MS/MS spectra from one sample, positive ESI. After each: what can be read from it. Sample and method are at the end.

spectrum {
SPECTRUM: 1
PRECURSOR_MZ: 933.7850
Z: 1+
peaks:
933.790:100 = precursor
627.534:12
649.518:11 = C41H70NaO4+
651.533:9
605.551:8 = C39H73O4+
677.549:6 = C43H74NaO4+
629.551:4 = C41H73O4+
628.538:4
650.521:3
652.537:3
655.567:3 = C43H75O4+
606.554:2
339.290:2 = C21H39O3+
678.552:2
341.305:2 = C21H41O3+
551.504:2 = C35H67O4+
573.486:2
599.503:1
95.085:1 = C7H11+
623.502:1
577.519:1 = C37H69O4+
329.246:1 = C20H34NaO2+
}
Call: Best ion formula, uncertain: C59H106NaO6+. It comes off at 1717 s.

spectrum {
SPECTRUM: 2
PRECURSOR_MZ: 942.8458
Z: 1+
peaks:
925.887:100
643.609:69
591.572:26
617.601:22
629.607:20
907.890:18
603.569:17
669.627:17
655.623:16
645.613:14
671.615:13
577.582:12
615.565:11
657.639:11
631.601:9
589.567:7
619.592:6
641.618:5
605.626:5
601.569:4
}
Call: Best ion formula, uncertain: C60H112NO6+. It comes off at 1717 s.

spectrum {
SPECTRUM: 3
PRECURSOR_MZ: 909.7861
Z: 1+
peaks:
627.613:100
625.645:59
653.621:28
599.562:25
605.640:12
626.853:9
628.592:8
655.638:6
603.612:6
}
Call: Ion formula C57H106NaO6+; adduct and structure open. This scan alone may not settle the call. It comes off at 1733 s.

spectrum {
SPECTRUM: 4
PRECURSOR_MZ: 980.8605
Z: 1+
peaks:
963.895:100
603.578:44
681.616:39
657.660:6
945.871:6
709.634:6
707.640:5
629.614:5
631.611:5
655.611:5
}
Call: Best ion formula, uncertain: C63H114NO6+. Some main peaks are unassigned, so the spectrum may be mixed. It comes off at 1714 s.

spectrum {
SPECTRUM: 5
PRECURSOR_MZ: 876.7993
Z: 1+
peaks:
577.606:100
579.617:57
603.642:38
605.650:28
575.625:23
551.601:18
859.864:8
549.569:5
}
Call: Ion formula C55H106NO6+; adduct and structure open. This scan alone may not settle the call. It comes off at 1711 s.

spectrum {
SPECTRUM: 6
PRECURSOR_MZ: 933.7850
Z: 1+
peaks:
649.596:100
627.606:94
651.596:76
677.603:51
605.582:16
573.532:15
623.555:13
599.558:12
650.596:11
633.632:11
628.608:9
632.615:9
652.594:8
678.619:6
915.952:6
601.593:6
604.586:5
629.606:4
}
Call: Best ion formula, uncertain: C59H106NaO6+. This scan alone may not settle the call. It comes off at 1717 s.

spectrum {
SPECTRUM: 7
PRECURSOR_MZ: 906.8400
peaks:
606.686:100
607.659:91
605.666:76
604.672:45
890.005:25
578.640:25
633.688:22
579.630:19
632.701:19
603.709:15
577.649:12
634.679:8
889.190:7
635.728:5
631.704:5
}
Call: Best ion formula, uncertain: C57H110NO6+. What was isolated is the M+2 isotope of that ion. It comes off at 1732 s.

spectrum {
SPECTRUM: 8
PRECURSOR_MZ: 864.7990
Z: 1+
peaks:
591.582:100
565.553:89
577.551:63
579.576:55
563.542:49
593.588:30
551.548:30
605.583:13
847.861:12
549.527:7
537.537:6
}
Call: Best ion formula, uncertain: C54H106NO6+. It comes off at 1719 s.

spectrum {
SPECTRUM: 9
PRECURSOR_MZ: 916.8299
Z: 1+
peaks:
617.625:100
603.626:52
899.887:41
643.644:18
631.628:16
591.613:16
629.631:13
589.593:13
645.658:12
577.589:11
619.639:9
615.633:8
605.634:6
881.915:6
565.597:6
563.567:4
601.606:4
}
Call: Best ion formula, uncertain: C58H110NO6+. It comes off at 1715 s.

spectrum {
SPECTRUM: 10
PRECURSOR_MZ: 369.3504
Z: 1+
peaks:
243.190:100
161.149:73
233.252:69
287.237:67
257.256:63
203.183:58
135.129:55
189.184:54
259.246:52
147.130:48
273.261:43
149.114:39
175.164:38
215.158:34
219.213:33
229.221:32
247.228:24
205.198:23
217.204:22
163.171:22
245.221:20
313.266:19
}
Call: Best ion formula, uncertain: C27H45+. This scan alone may not settle the call. Some main peaks are unassigned, so the spectrum may be mixed. It comes off at 1730 s.

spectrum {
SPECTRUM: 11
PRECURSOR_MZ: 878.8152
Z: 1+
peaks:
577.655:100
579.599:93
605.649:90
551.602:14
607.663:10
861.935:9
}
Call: Ion formula C55H108NO6+; adduct and structure open. This scan alone may not settle the call. It comes off at 1734 s.

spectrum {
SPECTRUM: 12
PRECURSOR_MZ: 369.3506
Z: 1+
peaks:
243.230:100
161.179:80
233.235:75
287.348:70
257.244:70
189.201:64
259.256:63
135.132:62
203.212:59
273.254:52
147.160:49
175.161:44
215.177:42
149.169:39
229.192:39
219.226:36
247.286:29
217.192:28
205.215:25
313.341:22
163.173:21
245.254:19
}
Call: Ion formula C27H45+; adduct and structure open. This scan alone may not settle the call. Some main peaks are unassigned, so the spectrum may be mixed. It comes off at 1712 s.

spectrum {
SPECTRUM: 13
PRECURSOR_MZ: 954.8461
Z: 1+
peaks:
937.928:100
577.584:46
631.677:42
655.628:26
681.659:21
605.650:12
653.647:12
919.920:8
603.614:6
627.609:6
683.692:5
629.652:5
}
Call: Best ion formula, uncertain: C61H112NO6+. This scan alone may not settle the call. It comes off at 1718 s.

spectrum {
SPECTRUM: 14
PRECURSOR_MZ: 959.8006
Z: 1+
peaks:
959.805:100 = precursor
677.548:13
703.565:7 = C45H76NaO4+
655.567:7 = C43H75O4+
599.502:6
577.519:6 = C37H69O4+
678.553:5
625.517:4
681.583:3 = C45H77O4+
603.536:3 = C39H71O4+
704.569:3
653.549:3
656.571:2
675.533:2 = C43H72NaO4+
649.518:2
627.534:2
600.506:2
578.523:2
95.085:2 = C7H11+
265.253:1 = C18H33O+
383.293:1
631.568:1 = C41H75O4+
}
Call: Best ion formula, uncertain: C61H108NaO6+. It comes off at 1712 s.

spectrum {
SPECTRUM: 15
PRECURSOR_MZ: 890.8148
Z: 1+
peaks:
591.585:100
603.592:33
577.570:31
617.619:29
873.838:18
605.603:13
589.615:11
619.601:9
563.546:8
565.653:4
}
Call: Best ion formula, uncertain: C56H108NO6+. This scan alone may not settle the call. It comes off at 1710 s.

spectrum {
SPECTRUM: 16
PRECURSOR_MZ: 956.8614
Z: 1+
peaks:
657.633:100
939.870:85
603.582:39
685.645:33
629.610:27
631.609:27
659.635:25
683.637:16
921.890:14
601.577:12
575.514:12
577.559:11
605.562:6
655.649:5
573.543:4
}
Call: Best ion formula, uncertain: C61H114NO6+. It comes off at 1732 s.

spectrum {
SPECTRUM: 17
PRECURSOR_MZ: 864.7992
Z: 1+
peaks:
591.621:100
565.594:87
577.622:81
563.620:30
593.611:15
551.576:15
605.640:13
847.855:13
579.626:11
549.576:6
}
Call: Ion formula C54H106NO6+; adduct and structure open. This scan alone may not settle the call. It comes off at 1710 s.

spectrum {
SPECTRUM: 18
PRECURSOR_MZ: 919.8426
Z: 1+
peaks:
620.570:100
619.567:48 = C40H75O4+
592.539:42
632.572:37
604.537:24
591.536:22 = C38H71O4+
95.085:21 = C7H11+
631.568:18 = C41H75O4+
265.252:16 = C18H33O+
109.101:14 = C8H13+
603.539:12
97.101:11 = C7H13+
293.282:9
123.117:8 = C9H15+
121.101:8 = C9H13+
149.132:7 = C11H17+
111.117:7 = C8H15+
135.117:7 = C10H15+
238.751:6
689.123:6
776.905:5
400.058:5
}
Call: Best ion formula, uncertain: C57H111N2O6+. This ion alone may not settle the call. Confidence 0.58. It comes off at 1733 s.

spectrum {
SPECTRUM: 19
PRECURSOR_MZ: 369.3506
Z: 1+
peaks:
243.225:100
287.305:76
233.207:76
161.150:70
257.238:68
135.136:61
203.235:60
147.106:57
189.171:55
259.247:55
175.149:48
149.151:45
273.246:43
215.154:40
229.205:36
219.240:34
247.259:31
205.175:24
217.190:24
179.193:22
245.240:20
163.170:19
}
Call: Best ion formula, uncertain: C27H45+. This scan alone may not settle the call. Some main peaks are unassigned, so the spectrum may be mixed. It comes off at 1721 s.

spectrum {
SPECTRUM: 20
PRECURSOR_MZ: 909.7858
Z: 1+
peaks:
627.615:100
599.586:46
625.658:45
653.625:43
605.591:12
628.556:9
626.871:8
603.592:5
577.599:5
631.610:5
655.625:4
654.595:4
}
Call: Ion formula C57H106NaO6+; adduct and structure open. This scan alone may not settle the call. It comes off at 1724 s.

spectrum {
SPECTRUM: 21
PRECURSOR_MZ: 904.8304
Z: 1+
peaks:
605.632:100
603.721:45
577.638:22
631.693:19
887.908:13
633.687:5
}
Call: Best ion formula, uncertain: C57H110NO6+. It comes off at 1730 s.

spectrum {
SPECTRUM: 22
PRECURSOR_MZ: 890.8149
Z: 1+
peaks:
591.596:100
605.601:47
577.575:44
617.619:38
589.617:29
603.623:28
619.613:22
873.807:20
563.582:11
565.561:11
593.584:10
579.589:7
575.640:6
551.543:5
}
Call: Best ion formula, uncertain: C56H108NO6+. It comes off at 1719 s.

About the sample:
Sample origin: Homo sapiens
Instrument: LTQ Orbitrap Velos
Study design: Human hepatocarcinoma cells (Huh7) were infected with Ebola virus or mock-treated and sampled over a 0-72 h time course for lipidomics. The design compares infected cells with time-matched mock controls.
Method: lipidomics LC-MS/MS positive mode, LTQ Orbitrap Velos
Treatment: mock infection (no virus)
Extract: chloroform/methanol lipid phase (MPLEx)
Time: 72 h
Material: hepatocarcinoma cell line cells
Title: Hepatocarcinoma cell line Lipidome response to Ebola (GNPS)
Tags: omics, lipidomics, Ebola
